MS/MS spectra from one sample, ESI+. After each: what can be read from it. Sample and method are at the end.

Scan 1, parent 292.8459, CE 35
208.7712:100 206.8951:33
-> Reads as inorganic or metal-containing ion. Estimated probability 0.65. Eluted at 11.2 min.

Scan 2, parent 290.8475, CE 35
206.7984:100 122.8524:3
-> Reads as inorganic or metal-containing ion. A better scan would help confirm this. Estimated probability 0.78. Eluted at 11.2 min.

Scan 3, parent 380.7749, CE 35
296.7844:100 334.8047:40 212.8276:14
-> Reads as inorganic or metal-containing ion. A better scan would help confirm this. Estimated probability 0.78. Eluted at 11.3 min.

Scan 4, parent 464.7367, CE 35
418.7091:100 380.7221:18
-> Reads as inorganic or metal-containing ion. A better scan would help confirm this. Estimated probability 0.78. Eluted at 11.3 min.

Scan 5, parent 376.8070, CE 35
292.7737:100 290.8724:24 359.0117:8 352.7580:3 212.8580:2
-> Reads as inorganic or metal-containing ion. Estimated probability 0.65. Eluted at 11.3 min.

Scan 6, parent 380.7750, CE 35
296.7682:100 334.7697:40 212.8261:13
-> Reads as inorganic or metal-containing ion. A better scan would help confirm this. Estimated probability 0.78. Eluted at 11.3 min.

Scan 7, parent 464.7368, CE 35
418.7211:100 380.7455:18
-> Reads as inorganic or metal-containing ion. Estimated probability 0.80. Eluted at 11.3 min.

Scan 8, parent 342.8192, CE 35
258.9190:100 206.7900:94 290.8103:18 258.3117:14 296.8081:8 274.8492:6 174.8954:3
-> Reads as inorganic or metal-containing ion. Estimated probability 0.65. Eluted at 11.3 min.

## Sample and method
Listed for the study as a whole: Petroselinum crispum, blank sample
Instrument: LTQ-FT (Thermo Fisher Scientific)
This injection: tissue: root; organism: Petroselinum crispum; treatment: cultivation shelf grown, 15N labeled; cultivar: Paramount
Dataset: LC-MS analysis of parsley
Accession: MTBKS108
